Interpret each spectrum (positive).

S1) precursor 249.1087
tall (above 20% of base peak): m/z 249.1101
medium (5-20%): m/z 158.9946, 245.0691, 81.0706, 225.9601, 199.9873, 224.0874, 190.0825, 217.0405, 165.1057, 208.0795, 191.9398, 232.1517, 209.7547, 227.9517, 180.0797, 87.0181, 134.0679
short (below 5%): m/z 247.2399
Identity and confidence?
Best ion formula, uncertain: C12H18NaO4+. This ion alone may not settle the call. It comes off at 5.2 min.

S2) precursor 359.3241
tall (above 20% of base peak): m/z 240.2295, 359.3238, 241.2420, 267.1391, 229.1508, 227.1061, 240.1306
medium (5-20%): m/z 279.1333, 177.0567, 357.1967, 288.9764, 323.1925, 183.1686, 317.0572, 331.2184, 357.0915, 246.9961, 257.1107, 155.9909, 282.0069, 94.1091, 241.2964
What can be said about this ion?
Best ion formula, uncertain: C20H43N2O3+. A better scan would help confirm this. Some main peaks are unassigned, so the spectrum may be mixed. It comes off at 4.5 min.

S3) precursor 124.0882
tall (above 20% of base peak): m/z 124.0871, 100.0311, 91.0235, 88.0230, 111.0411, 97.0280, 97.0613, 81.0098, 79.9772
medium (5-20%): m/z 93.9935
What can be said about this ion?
Best ion formula, uncertain: C6H10N3+. A better scan would help confirm this. Some main peaks are unassigned, so the spectrum may be mixed. It comes off at 5.7 min.

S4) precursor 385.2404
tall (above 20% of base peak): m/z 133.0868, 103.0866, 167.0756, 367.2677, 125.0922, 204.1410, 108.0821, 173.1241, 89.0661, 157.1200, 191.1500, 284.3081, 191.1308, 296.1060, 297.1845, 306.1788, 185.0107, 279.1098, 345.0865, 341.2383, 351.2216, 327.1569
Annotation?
Fragments with one fitting formula: 108.0821 C7H10N+, 103.0866 C4H11N2O+. It comes off at 3.9 min.

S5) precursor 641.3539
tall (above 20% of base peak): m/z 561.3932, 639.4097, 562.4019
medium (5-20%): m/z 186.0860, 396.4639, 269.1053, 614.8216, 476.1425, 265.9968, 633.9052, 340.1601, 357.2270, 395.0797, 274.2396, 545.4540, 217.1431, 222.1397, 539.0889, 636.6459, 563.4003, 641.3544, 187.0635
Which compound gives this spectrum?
Best ion formula, uncertain: C28H58NaO12S+. This ion alone may not settle the call. It comes off at 6.6 min.

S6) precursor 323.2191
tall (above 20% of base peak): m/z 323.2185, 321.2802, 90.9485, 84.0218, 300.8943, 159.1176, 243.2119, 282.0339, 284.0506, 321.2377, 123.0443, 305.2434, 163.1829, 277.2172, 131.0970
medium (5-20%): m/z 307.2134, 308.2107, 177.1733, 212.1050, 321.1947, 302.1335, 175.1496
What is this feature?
Best ion formula, uncertain: C17H32NaO4+. This ion alone may not settle the call. Some main peaks are unassigned, so the spectrum may be mixed. It comes off at 6.1 min.

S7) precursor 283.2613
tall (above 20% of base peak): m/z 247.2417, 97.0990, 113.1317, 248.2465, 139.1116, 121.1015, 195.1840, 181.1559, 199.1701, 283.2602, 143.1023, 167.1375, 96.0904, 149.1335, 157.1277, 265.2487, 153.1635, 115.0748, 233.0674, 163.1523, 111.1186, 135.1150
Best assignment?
Best ion formula, uncertain: C18H35O2+. Some main peaks are unassigned, so the spectrum may be mixed. It comes off at 6.6 min.

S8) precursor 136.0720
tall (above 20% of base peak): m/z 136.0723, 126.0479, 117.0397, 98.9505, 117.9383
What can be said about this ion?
Best ion formula, uncertain: C6H11NNaO+. This ion alone may not settle the call. It comes off at 5.3 min.

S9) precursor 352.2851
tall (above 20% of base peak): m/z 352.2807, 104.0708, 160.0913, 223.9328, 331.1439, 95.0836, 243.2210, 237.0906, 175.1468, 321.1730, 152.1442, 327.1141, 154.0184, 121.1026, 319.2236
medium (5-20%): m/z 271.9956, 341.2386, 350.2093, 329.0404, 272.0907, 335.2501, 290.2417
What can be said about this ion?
Best ion formula, uncertain: C21H38NO3+. Some main peaks are unassigned, so the spectrum may be mixed. It comes off at 5.1 min.

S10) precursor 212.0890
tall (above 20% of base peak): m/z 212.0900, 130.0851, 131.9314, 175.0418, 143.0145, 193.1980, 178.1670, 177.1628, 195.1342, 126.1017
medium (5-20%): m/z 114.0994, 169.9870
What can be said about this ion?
Best ion formula, uncertain: C8H15NNaO4+. This ion alone may not settle the call. It comes off at 6.3 min.

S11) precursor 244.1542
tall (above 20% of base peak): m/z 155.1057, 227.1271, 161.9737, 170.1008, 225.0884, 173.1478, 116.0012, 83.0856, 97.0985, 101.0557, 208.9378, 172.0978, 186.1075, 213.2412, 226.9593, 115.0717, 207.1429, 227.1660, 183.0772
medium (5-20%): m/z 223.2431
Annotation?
Best ion formula, uncertain: C12H22NO4+. Some main peaks are unassigned, so the spectrum may be mixed. It comes off at 5.2 min.

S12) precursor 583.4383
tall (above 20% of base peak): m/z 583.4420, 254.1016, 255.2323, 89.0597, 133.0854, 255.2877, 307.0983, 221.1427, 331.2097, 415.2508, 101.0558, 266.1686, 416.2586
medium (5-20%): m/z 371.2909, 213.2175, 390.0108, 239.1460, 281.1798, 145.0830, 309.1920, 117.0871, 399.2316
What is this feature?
The ion is C30H63O10+. A better scan would help confirm this. Some main peaks are unassigned, so the spectrum may be mixed. It comes off at 6.7 min.

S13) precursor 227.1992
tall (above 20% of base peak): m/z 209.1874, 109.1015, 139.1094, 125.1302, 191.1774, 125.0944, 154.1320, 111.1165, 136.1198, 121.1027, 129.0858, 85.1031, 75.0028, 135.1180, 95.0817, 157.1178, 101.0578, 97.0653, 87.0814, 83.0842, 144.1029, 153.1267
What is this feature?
Best ion formula, uncertain: C14H27O2+. Some main peaks are unassigned, so the spectrum may be mixed. It comes off at 6.7 min.

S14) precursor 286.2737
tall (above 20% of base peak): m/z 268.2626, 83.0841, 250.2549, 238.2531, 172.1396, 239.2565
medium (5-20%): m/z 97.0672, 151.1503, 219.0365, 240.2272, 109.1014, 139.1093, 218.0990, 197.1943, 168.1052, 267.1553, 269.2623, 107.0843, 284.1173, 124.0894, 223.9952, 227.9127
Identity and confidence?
The ion is C17H36NO2+. Some main peaks are unassigned, so the spectrum may be mixed. It comes off at 5.2 min.

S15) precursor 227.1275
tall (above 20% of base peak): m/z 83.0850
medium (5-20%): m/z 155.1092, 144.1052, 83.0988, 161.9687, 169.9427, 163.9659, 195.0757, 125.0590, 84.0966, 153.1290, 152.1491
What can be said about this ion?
Best ion formula, uncertain: C12H19O4+. (p = 0.68). It comes off at 5.2 min.
Annotated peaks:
- m/z 125.0590 C7H9O2+ (loss of C5H10O2)
- m/z 83.0850 C6H11+ (loss of C6H8O4)
Ranked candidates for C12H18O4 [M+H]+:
- 1,6-Bis(acryloyloxy)hexane, C=CC(=O)OCCCCCCOC(=O)C=C: 17%
- (3-methyl-5-prop-2-enoyloxypentyl) prop-2-enoate, C=CC(=O)OCCC(C)CCOC(=O)C=C: 7%
- not listed: 76%

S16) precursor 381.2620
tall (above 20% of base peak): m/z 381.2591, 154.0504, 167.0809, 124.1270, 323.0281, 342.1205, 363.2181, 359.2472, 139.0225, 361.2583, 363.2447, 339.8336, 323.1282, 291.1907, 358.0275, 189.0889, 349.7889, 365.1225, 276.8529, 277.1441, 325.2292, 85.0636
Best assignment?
Best ion formula, uncertain: C20H38NaO5+. This ion alone may not settle the call. Some main peaks are unassigned, so the spectrum may be mixed. It comes off at 5.2 min.

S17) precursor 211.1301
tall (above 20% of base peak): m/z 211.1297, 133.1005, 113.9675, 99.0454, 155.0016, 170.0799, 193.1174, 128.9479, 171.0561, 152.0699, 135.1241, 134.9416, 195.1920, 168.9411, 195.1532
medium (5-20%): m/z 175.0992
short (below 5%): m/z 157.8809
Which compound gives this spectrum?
Best ion formula, uncertain: C10H20NaO3+. This ion alone may not settle the call. Some main peaks are unassigned, so the spectrum may be mixed. It comes off at 4.0 min.

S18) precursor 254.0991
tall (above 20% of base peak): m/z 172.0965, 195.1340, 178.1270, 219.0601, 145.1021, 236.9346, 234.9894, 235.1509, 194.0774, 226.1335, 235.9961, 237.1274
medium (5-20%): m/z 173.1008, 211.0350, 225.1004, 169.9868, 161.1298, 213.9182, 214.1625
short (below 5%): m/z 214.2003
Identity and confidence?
Losses from the precursor: H2O + NH3 to 219.0601, C2H4O2 to 194.0774. It comes off at 4.9 min.

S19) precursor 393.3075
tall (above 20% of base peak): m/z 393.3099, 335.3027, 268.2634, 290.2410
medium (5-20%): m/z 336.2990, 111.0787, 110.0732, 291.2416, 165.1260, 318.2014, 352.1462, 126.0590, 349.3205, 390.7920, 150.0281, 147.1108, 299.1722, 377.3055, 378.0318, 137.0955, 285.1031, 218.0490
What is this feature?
Best ion formula, uncertain: C21H42N2NaO3+. This ion alone may not settle the call. It comes off at 5.2 min.

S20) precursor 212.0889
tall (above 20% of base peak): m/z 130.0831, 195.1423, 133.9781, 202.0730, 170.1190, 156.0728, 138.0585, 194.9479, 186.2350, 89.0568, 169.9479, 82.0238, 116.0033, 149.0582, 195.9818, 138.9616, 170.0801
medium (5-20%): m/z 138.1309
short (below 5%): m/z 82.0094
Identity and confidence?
Best ion formula, uncertain: C8H15NNaO4+. This ion alone may not settle the call. Some main peaks are unassigned, so the spectrum may be mixed. It comes off at 3.4 min.

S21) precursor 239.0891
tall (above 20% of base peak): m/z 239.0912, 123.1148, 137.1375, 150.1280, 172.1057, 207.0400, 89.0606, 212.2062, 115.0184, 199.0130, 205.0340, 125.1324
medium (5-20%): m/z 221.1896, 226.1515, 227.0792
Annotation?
Fragments with one fitting formula: 89.0606 C4H9O2+. Commonly read as 89.0606 (polyethylene glycol unit), though other structures fit. It comes off at 5.0 min.

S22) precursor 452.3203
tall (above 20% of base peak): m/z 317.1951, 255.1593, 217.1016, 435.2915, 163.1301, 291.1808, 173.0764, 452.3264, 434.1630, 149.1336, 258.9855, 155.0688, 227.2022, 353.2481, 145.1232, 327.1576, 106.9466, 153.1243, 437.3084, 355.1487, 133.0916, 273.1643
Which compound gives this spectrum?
Best ion formula, uncertain: C22H46NO8+. A better scan would help confirm this. Some main peaks are unassigned, so the spectrum may be mixed. It comes off at 6.1 min.

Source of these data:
Sample origin: Homo sapiens
Acquired on: maXis
Treatment: personal products before study
Method: C18 positive ESI, maXis Q-TOF
Time: week 0
Material: skin swab, Face
Clinical group: healthy
Title: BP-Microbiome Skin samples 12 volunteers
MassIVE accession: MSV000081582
